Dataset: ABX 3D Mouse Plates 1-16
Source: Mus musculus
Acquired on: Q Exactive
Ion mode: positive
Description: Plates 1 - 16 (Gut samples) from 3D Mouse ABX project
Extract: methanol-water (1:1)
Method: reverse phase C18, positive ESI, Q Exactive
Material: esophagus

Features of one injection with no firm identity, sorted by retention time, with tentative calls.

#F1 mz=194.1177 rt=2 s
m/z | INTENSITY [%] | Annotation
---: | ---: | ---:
58.0656 | 20.1 | C3H8N+
107.0491 | 3.8 | C7H7O+
135.0441 | 70.8 | C8H7O2+
188.9253 | 4.5 | 
194.1177 | 100.0 | C11H16NO2+ precursor
Which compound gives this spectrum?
Tentatively (4-carboxyphenyl)methyl-trimethylazanium, C[N+](C)(C)Cc1ccc(C(=O)O)cc1 (C11H16NO2, [M]+).
Ranked candidates for C11H16NO2 [M]+: (4-carboxyphenyl)methyl-trimethylazanium, C[N+](C)(C)Cc1ccc(C(=O)O)cc1, p=0.58 | (3-carboxyphenyl)methyl-trimethylazanium, C[N+](C)(C)Cc1cccc(C(=O)O)c1, p=0.06 | not listed, p=0.36

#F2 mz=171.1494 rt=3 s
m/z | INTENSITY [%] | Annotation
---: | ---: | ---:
55.0546 | 6.7 | C4H7+
72.0447 | 73.4 | C3H6NO+
83.0858 | 21.7 | C6H11+
89.0710 | 100.0 | C3H9N2O+
125.9612 | 6.6 | 
130.9663 | 11.3 | 
148.9775 | 33.3 | 
171.1494 | 97.9 | C9H19N2O+ precursor
What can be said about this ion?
Likely formula C9H18N2O ([M+H]+, ion C9H19N2O+).
Ranked candidates for C9H18N2O [M+H]+: 3-Cyclohexyl-1,1-dimethylurea, CN(C)C(=O)NC1CCCCC1, p=0.28 | not listed, p=0.72

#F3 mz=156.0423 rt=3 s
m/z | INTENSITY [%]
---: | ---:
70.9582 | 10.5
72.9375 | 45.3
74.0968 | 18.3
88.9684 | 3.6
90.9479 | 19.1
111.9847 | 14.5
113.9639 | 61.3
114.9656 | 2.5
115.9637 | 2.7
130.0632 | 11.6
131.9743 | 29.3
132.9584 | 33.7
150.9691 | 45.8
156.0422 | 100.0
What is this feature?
Reads as inorganic or metal-containing ion. This scan alone may not settle the call.

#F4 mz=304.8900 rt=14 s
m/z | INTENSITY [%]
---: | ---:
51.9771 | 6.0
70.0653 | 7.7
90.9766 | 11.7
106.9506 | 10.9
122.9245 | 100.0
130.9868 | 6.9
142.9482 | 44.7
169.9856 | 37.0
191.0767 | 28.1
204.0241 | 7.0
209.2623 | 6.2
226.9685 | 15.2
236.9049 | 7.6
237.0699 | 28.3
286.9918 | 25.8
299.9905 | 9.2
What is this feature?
Reads as inorganic or metal-containing ion.

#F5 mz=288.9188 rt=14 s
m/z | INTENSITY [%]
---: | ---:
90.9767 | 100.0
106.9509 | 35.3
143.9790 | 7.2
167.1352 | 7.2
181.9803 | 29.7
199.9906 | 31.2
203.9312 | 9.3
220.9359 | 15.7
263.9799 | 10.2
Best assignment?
Reads as inorganic or metal-containing ion.

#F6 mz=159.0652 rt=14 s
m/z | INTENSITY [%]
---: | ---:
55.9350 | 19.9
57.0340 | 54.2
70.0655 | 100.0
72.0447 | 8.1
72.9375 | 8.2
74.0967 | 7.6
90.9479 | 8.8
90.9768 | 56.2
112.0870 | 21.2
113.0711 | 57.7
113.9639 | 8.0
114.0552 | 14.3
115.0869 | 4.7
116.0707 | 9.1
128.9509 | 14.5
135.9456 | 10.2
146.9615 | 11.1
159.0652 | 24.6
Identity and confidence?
Low-mass fragments fit 114.0552 C5H8NO2+, 113.0711 C5H9N2O+, 57.0340 C3H5O+. No confident formula. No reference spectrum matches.

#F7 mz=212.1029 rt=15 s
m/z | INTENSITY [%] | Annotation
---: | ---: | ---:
96.0682 | 15.2 | 
109.0761 | 100.0 | C6H9N2+
110.0712 | 29.2 | C5H8N3+ histidine immonium
126.1024 | 7.9 | C6H12N3+
153.0665 | 15.0 | C7H9N2O2+ from *C(Cc1cncn1C)C(=O)O
166.0976 | 7.1 | C8H12N3O+
168.1129 | 16.6 | C8H14N3O+
170.0925 | 22.0 | C7H12N3O2+
188.9246 | 5.9 | 
194.0927 | 10.2 | C9H12N3O2+
212.1031 | 97.6 | C9H14N3O3+ precursor
Annotation?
Likely N-Acetyl-3-methylhistidine, CC(=O)NC(Cc1cncn1C)C(=O)O (C9H13N3O3, [M+H]+). Likely class: Carboxylic acids and derivatives.
Ranked candidates for C9H13N3O3 [M+H]+: N-Acetyl-3-methylhistidine, CC(=O)NC(Cc1cncn1C)C(=O)O, p=0.70 | N-Acetyl-1-methyl-histidine, CC(=O)NC(Cc1cn(C)cn1)C(=O)O, p=0.07 | not listed, p=0.23

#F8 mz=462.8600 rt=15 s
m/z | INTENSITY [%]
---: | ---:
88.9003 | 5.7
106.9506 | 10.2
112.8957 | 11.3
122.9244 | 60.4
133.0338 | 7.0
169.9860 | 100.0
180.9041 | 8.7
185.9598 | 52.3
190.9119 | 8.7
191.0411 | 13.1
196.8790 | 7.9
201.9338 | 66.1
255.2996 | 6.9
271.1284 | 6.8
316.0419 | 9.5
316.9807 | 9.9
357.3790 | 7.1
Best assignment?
Reads as inorganic or metal-containing ion.

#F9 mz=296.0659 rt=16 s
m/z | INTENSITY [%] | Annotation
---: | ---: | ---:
86.0965 | 16.3 | C5H12N+
104.1070 | 100.0 | C5H14NO+ choline
236.9926 | 26.2 | C5H11KO6P+ from *CCOP(=O)([O-])OCC(O)CO
296.0657 | 21.9 | C8H20KNO6P+ precursor
Annotation?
Likely Glycero-3-phosphocholine, C[N+](C)(C)CCOP(=O)([O-])OCC(O)CO (C8H20NO6P, [M+K]+). Likely class: Glycerophospholipids.
Ranked candidates for C8H20NO6P [M+K]+: Glycero-3-phosphocholine, C[N+](C)(C)CCOP(=O)([O-])OCC(O)CO, p=0.87 | not listed, p=0.13

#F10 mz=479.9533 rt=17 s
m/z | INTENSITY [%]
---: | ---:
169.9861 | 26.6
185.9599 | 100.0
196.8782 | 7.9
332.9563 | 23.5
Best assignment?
Reads as inorganic or metal-containing ion.

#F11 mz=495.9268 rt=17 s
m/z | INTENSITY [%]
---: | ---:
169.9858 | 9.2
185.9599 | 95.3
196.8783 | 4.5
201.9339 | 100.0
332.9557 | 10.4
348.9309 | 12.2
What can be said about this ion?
Reads as inorganic or metal-containing ion.

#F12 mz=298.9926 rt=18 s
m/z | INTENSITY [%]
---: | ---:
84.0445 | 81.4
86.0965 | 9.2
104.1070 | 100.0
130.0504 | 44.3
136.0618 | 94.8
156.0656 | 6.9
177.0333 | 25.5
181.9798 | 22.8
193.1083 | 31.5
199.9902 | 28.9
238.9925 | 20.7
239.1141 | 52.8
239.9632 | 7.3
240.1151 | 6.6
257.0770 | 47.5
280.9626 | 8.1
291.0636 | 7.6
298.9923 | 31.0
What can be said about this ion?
Tentative composition C6H13KO9P+. Another ion of the same compound would help confirm this. Much of the strong signal is not assigned to this ion.

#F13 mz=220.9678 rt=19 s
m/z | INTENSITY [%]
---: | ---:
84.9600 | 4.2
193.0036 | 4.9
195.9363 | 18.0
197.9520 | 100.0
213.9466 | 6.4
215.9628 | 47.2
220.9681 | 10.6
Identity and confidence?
Reads as inorganic or metal-containing ion.

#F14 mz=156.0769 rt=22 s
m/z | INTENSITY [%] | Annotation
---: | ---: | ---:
83.0605 | 4.1 | C4H7N2+ from *Cc1c[nH]cn1
86.0238 | 5.4 | C3H4NO2+
95.0605 | 6.9 | C5H7N2+
110.0714 | 100.0 | C5H8N3+ histidine immonium
111.0749 | 4.1 | 
113.0346 | 7.3 | C4H5N2O2+
132.9585 | 6.6 | 
150.9692 | 5.2 | 
156.0769 | 15.0 | C6H10N3O2+ precursor
Annotation?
Likely histidine, NC(Cc1c[nH]cn1)C(=O)O (C6H9N3O2, [M+H]+). Likely class: Carboxylic acids and derivatives.
Ranked candidates for C6H9N3O2 [M+H]+: histidine, NC(Cc1c[nH]cn1)C(=O)O, p=0.88 | not listed, p=0.12

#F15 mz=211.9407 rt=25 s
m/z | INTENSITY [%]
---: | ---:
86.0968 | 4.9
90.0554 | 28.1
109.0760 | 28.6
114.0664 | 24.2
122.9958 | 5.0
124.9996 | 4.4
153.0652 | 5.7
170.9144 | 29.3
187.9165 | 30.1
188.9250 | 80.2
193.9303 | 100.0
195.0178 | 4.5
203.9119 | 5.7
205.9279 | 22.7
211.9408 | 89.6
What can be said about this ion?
Reads as inorganic or metal-containing ion.
